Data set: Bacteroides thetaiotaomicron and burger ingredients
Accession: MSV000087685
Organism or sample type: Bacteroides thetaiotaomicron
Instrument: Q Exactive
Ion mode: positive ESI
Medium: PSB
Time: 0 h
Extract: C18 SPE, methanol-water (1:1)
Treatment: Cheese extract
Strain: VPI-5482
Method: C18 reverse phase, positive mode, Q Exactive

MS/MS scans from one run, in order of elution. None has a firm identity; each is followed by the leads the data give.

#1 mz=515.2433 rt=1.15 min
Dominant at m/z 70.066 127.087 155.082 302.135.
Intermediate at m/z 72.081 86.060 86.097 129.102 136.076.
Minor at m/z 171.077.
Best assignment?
Low-mass fragments fit 171.077 C7H11N2O3+, 155.082 C7H11N2O2+, 136.076 C8H10NO+, 129.102 C6H13N2O+, 127.087 C6H11N2O+, 86.097 C5H12N+, 86.060 C4H8NO+, 72.081 C4H10N+, 70.066 C4H8N+.

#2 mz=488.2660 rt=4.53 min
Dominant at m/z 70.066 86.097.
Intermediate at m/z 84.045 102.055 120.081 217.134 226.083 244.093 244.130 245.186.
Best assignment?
Low-mass fragments fit 120.081 C8H10N+, 102.055 C4H8NO2+, 86.097 C5H12N+, 84.045 C4H6NO+, 70.066 C4H8N+.

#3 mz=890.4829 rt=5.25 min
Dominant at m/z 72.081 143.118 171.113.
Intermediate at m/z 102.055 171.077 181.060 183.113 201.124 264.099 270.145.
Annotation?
Low-mass fragments fit 171.113 C8H15N2O2+, 171.077 C7H11N2O3+, 143.118 C7H15N2O+, 102.055 C4H8NO2+, 72.081 C4H10N+.

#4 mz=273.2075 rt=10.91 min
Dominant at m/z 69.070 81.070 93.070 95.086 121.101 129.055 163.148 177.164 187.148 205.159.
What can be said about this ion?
Low-mass fragments fit 129.055 C6H9O3+, 95.086 C7H11+, 81.070 C6H9+, 69.070 C5H9+. Tentative formulas, best first: C15H29O4+ 0.39. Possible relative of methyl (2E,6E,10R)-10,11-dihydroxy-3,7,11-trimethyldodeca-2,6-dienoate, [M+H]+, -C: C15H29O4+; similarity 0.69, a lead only.

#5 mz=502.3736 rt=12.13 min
Dominant at m/z 71.086 [C5H11+] 89.060 121.065 [C8H9O+] 133.086 165.091 [C10H13O2+] 291.233.
Intermediate at m/z 57.070 [C4H9+] 85.102 [C6H13+] 247.206 [C17H27O+] 359.207 [C18H31O7+].
What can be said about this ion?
Tentatively CCCCCCCCCc1ccc(OCCOCCOCCOCCOCCOCCO)cc1 or a related isomer (C27H48O7, [M+NH4]+). Estimated probability 0.51.
Candidates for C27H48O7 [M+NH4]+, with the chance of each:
CCCCCCC(C)(C)c1ccc(OCCOCCOCCOCCOCCOCCO)cc1 0.21
CCCCCCCCCc1ccc(OCCOCCOCCOCCOCCOCCO)cc1 0.14
none of these 0.65
